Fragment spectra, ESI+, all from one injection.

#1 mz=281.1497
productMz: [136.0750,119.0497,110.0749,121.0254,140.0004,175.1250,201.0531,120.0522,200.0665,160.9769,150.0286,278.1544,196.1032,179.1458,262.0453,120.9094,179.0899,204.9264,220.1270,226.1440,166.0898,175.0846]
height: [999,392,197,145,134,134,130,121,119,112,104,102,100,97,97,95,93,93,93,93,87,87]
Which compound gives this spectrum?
Best ion formula, uncertain: C14H21N2O4+. RT = 2.3 min.
Peak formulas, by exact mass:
119.0497 C8H7O+
121.0254 C2H5N2O4+
136.0750 C8H10NO+
226.1440 C12H20NO3+

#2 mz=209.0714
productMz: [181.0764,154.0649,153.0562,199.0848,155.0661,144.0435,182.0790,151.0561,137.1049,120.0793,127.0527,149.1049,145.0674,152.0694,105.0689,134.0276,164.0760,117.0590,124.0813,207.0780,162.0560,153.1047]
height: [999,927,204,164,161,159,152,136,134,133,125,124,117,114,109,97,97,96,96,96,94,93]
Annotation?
Best ion formula, uncertain: C13H9N2O+. RT = 3.2 min.
Peak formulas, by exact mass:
127.0527 C10H7+
144.0435 C9H6NO+
154.0649 C11H8N+
181.0764 C12H9N2+

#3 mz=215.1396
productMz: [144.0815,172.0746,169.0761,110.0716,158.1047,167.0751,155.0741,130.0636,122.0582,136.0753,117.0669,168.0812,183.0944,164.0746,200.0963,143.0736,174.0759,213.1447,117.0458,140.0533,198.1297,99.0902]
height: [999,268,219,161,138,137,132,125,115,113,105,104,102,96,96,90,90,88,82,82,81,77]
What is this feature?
Formula candidates: C10H19N2O3+ (45% of fragment height). RT = 3.1 min

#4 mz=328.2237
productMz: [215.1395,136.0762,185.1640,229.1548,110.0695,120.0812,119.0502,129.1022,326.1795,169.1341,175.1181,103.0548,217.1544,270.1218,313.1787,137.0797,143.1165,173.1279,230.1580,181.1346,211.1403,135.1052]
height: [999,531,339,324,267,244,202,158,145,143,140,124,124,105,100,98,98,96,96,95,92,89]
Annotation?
Fragments with one fitting formula: 120.0812 C8H10N+, 103.0548 C8H7+. Formula candidates: C16H30N3O4+ (75% of fragment height). RT = 3.1 min

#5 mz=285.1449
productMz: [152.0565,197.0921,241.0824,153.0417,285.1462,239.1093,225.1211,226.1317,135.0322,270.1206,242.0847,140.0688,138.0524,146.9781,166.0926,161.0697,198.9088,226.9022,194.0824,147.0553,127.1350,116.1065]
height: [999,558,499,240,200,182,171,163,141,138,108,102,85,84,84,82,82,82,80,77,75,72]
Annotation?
Likely Palythene, CC=CNC1=C(OC)C(=NCC(=O)O)CC(O)(CO)C1 (C13H20N2O5, [M+H]+). Likely class: Carboxylic acids and derivatives. This scan alone may not settle the call. RT = 0.7 min.
Peak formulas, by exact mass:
116.1065 C6H14NO+
147.0553 C8H7N2O+
194.0824 C10H12NO3+
197.0921 C9H13N2O3+
225.1211 C11H17N2O3+ (piece *N=C1CC(O)(CO)CC(NC=CC)=C1OC)
241.0824 C10H13N2O5+
285.1462 C13H21N2O5+ (precursor)
Structure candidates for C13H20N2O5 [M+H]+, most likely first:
Palythene, CC=CNC1=C(OC)C(=NCC(=O)O)CC(O)(CO)C1 0.80
something else 0.20

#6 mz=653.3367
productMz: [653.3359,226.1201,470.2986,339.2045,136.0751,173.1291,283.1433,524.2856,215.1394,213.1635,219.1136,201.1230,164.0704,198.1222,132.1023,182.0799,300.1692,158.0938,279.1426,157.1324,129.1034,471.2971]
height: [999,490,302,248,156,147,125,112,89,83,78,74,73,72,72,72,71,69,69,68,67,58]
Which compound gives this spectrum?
Fragments with one fitting formula: 129.1034 C6H13N2O+. RT = 3.2 min

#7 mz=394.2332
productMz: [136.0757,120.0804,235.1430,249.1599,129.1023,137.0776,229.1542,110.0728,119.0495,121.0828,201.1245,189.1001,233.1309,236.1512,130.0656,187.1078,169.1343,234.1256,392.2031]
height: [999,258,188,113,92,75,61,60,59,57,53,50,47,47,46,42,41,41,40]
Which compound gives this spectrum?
[M+H]+ of C20H31N3O5; a weak lead is Tyr-Leu-Val, CC(C)CC(NC(=O)C(N)Cc1ccc(O)cc1)C(=O)NC(C(=O)O)C(C)C or something close to it. RT = 3.2 min.
Peak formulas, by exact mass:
119.0495 C8H7O+
120.0804 C8H10N+
129.1023 C6H13N2O+
130.0656 C9H8N+
136.0757 C8H10NO+
169.1343 C9H17N2O+
187.1078 C8H15N2O3+
201.1245 C9H17N2O3+
229.1542 C11H21N2O3+
233.1309 C18H17+
234.1256 C17H16N+
235.1430 C13H19N2O2+
249.1599 C14H21N2O2+
Structure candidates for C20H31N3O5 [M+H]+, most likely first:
Tyr-Val-Leu, CC(C)CC(NC(=O)C(NC(=O)C(N)Cc1ccc(O)cc1)C(C)C)C(=O)O 0.20
Tyr-Leu-Val, CC(C)CC(NC(=O)C(N)Cc1ccc(O)cc1)C(=O)NC(C(=O)O)C(C)C 0.15
Tyr-Val-Ile, CCC(C)C(NC(=O)C(NC(=O)C(N)Cc1ccc(O)cc1)C(C)C)C(=O)O 0.09
Tyr-Ile-Val, CCC(C)C(NC(=O)C(N)Cc1ccc(O)cc1)C(=O)NC(C(=O)O)C(C)C 0.04
something else 0.52

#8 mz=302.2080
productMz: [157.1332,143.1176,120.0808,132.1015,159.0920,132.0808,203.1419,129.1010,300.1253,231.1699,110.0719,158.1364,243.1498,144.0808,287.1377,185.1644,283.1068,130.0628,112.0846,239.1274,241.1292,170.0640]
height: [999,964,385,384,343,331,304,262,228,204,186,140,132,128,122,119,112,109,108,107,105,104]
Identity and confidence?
Best ion formula, uncertain: C14H28N3O4+. RT = 3.1 min.
Peak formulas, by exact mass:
110.0719 C5H8N3+
120.0808 C8H10N+
129.1010 C6H13N2O+
132.0808 C9H10N+
132.1015 C6H14NO2+
143.1176 C7H15N2O+
144.0808 C10H10N+
157.1332 C8H17N2O+
159.0920 C10H11N2+
185.1644 C10H21N2O+
231.1699 C11H23N2O3+
Structure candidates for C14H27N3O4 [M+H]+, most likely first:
Val-Ala-Ile, CCC(C)C(NC(=O)C(C)NC(=O)C(N)C(C)C)C(=O)O 0.20
Ala-Val-Leu, CC(C)CC(NC(=O)C(NC(=O)C(C)N)C(C)C)C(=O)O 0.06
Gly-Ile-Ile, CCC(C)C(NC(=O)C(NC(=O)CN)C(C)CC)C(=O)O 0.05
Gly-Leu-Ile, CCC(C)C(NC(=O)C(CC(C)C)NC(=O)CN)C(=O)O 0.05
Ala-Val-Ile, CCC(C)C(NC(=O)C(NC(=O)C(C)N)C(C)C)C(=O)O 0.05
something else 0.59

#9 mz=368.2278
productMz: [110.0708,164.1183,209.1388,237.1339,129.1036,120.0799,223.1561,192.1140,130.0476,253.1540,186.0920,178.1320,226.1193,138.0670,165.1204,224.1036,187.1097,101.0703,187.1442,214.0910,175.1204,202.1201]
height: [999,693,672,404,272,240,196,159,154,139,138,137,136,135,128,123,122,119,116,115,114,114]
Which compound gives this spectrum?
Fragments with one fitting formula: 101.0703 C4H9N2O+. RT = 2.9 min

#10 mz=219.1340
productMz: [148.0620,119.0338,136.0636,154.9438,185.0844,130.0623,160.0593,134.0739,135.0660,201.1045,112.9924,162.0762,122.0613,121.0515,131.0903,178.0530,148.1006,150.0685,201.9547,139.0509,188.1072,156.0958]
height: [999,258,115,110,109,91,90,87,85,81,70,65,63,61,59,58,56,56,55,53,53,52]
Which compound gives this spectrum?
Formula candidates: C9H19N2O4+ (54% of fragment height). RT = 0.6 min

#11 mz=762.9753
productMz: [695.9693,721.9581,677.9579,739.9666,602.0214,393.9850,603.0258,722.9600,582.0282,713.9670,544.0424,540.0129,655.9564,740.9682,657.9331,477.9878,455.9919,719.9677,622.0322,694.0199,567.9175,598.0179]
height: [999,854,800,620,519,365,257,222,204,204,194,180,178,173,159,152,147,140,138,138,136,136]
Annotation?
Mass differences fit HNCO to 719.9677. RT = 2.4 min

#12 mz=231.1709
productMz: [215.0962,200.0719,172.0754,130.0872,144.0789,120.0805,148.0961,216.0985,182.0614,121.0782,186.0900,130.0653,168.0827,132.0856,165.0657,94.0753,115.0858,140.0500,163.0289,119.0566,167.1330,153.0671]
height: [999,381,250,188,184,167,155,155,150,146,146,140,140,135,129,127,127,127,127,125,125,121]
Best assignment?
Fragments with one fitting formula: 148.0961 C6H14NO3+, 130.0872 C6H12NO2+, 115.0858 C5H11N2O+. RT = 2.8 min

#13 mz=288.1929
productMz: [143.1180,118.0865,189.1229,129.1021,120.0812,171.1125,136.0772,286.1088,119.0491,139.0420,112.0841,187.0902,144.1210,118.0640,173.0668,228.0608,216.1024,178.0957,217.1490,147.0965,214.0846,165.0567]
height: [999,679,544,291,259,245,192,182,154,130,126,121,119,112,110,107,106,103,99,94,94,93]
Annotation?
Fragments with one fitting formula: 120.0812 C8H10N+, 118.0865 C5H12NO2+. RT = 3.0 min

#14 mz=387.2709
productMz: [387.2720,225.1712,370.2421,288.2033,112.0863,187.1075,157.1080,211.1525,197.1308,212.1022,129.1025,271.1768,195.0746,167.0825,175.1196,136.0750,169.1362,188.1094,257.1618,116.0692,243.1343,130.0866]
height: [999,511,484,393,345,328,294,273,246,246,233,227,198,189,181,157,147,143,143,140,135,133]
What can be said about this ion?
Best ion formula, uncertain: C17H35N6O4+. The call may need more than this one scan. RT = 2.9 min.
Peak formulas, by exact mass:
112.0863 C5H10N3+
129.1025 C6H13N2O+
130.0866 C6H12NO2+
136.0750 C8H10NO+
157.1080 C6H13N4O+
167.0825 C8H11N2O2+
175.1196 C6H15N4O2+
187.1075 C8H15N2O3+
212.1022 C9H14N3O3+
225.1712 C11H21N4O+
243.1343 C11H19N2O4+
271.1768 C12H23N4O3+
288.2033 C12H26N5O3+
370.2421 C17H32N5O4+
387.2720 C17H35N6O4+ (precursor)

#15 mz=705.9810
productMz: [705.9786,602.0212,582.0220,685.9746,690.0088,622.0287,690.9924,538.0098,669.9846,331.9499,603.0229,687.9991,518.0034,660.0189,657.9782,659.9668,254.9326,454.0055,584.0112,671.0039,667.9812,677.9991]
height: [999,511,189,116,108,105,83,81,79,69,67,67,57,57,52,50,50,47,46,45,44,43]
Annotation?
Mass differences fit HF to 685.9746, CH4S to 657.9782. RT = 1.2 min

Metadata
Organism or sample type: Homo sapiens
Acquired on: maXis
Preparation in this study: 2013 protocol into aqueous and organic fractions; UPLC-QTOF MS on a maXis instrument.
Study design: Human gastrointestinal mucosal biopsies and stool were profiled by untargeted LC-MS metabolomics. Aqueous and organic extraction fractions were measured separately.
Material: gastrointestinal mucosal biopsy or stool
Method: organic extract, maXis
Dataset: Human dataset
Accession: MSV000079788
